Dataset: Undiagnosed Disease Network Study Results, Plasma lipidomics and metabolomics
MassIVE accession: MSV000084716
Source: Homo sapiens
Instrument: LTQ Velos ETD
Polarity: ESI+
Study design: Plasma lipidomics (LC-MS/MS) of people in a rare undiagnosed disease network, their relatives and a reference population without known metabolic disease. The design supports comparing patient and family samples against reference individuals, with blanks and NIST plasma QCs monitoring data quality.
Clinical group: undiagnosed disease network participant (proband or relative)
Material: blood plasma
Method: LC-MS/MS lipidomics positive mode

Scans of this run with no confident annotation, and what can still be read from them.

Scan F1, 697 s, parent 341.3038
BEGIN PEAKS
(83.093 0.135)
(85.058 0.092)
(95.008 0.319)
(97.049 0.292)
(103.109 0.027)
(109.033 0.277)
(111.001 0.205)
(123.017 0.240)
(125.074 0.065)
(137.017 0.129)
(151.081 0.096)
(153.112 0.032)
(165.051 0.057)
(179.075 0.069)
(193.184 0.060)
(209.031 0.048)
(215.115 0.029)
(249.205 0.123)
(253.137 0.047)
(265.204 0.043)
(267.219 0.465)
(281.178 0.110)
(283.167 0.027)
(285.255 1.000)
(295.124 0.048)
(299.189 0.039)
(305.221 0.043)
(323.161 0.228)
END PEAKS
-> Composition C21H41O3+; not identified further. This scan alone may not settle the call. Much of the strong signal is not assigned to this ion.

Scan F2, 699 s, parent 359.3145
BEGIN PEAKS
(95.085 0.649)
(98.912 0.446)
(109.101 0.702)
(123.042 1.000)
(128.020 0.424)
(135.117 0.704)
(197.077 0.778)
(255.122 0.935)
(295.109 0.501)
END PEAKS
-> Ion formula probably C21H43O4+.

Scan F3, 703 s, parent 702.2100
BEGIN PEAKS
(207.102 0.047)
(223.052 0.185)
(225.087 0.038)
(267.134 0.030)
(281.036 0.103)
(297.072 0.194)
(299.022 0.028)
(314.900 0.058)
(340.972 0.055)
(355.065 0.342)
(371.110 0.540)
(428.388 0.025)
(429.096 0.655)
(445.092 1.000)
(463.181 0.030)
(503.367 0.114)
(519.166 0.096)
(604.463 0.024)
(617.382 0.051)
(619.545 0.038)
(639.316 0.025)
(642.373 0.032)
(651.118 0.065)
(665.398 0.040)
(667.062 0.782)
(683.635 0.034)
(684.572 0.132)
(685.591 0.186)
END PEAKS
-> Reads as siloxane background ion. This scan alone may not settle the call. Estimated probability 0.93.

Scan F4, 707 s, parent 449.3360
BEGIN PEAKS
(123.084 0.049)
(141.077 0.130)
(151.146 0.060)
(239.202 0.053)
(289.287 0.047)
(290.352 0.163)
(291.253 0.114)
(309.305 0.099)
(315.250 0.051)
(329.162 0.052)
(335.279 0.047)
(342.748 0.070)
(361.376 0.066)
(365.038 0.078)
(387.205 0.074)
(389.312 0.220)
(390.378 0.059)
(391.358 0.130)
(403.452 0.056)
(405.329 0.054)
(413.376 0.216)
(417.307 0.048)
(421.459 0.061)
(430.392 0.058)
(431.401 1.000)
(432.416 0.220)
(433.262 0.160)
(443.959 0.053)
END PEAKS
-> Ion formula probably C26H45N2O4+. This scan alone may not settle the call. Much of the strong signal is not assigned to this ion.

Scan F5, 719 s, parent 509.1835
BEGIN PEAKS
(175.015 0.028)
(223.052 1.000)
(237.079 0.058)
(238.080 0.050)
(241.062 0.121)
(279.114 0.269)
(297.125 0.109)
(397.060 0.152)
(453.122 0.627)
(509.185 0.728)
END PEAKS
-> Reads as metal adduct ion. Estimated probability 0.66.

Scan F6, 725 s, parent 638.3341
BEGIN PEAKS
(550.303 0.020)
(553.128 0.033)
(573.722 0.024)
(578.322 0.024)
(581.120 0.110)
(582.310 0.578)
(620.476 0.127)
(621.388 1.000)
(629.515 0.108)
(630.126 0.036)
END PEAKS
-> Composition C33H54NO7P2+; not identified further. This ion alone may not settle the call. Much of the strong signal is not assigned to this ion.

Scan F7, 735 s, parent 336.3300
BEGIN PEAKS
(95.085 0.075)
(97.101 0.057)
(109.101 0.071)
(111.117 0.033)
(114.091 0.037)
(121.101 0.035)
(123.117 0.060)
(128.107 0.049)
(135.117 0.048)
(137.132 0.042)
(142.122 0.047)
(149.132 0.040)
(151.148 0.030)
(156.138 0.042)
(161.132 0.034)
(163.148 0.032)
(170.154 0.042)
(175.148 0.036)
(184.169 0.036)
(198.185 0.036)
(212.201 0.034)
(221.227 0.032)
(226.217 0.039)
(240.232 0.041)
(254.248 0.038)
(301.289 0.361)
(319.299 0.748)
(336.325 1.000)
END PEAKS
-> Small ions: 135.117 C10H15+, 128.107 C7H14NO+, 123.117 C9H15+, 109.101 C8H13+, 97.101 C7H13+, 95.085 C7H11+.

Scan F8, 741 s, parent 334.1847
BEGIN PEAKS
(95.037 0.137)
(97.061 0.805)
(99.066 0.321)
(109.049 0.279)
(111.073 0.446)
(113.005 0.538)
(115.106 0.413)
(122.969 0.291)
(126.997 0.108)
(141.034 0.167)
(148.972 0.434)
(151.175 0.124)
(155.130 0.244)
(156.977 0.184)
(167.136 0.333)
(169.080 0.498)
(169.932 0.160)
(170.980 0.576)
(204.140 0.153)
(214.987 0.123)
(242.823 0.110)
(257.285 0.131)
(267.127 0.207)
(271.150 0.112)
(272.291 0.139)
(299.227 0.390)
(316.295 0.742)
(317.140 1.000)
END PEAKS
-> Composition C15H28NO7+; not identified further. This scan alone may not settle the call. Much of the strong signal is not assigned to this ion.

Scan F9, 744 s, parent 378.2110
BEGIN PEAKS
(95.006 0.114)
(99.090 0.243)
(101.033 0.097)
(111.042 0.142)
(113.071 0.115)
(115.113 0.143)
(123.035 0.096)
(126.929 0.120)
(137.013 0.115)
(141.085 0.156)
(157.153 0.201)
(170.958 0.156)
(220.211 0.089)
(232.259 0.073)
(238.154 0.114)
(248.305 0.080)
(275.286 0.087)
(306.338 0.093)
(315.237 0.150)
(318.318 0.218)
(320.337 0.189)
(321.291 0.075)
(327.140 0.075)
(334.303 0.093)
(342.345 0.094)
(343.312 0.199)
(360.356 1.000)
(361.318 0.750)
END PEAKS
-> Ion formula probably C17H32NO8+. This scan alone may not settle the call. Much of the strong signal is not assigned to this ion.

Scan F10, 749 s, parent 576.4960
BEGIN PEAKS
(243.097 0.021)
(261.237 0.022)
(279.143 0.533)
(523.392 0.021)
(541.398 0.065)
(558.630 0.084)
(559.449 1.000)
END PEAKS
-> Ion formula probably C36H66NO4+. This scan alone may not settle the call. Much of the strong signal is not assigned to this ion.

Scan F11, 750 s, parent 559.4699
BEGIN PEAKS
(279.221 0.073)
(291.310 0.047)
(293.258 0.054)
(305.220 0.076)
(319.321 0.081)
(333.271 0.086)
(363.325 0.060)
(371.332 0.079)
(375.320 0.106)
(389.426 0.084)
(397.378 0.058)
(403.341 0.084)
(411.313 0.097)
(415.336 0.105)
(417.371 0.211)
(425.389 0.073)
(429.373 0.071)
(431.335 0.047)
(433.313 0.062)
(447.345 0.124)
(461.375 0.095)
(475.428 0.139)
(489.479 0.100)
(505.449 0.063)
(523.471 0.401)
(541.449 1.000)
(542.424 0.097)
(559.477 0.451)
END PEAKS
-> Ion formula probably C36H63O4+. This scan alone may not settle the call.

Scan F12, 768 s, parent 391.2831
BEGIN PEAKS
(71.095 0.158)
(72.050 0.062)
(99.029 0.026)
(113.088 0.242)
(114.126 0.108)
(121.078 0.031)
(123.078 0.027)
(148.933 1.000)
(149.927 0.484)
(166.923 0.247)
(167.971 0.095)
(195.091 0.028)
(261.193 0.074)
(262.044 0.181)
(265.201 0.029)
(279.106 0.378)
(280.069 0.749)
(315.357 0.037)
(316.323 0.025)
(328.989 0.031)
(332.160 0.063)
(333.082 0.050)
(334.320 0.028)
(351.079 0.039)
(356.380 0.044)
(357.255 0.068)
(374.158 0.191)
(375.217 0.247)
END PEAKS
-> Ion formula probably C24H39O4+. This scan alone may not settle the call. Much of the strong signal is not assigned to this ion.

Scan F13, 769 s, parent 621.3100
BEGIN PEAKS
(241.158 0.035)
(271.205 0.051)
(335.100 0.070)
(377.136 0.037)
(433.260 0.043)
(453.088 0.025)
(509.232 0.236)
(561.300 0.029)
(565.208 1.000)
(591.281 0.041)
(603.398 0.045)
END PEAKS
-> Ion formula probably C33H51O7P2+. This scan alone may not settle the call. Much of the strong signal is not assigned to this ion.

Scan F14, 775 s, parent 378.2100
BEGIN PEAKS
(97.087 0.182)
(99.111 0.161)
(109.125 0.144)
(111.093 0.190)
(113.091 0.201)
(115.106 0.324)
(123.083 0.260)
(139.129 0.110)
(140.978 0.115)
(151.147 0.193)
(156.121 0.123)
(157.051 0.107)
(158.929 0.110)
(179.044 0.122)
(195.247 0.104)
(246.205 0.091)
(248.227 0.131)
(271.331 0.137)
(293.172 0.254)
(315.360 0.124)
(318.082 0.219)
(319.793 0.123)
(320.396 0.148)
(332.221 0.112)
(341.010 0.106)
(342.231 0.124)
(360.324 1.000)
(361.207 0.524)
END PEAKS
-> Small ions: 157.051 C8H5N4+.

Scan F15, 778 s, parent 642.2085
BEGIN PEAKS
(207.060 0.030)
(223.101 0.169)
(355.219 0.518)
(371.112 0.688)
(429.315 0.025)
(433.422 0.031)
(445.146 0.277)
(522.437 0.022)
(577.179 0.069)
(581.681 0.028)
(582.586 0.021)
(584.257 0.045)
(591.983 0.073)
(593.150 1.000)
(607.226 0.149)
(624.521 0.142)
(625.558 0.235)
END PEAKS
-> Reads as siloxane background ion. This scan alone may not settle the call. Estimated probability 0.93.
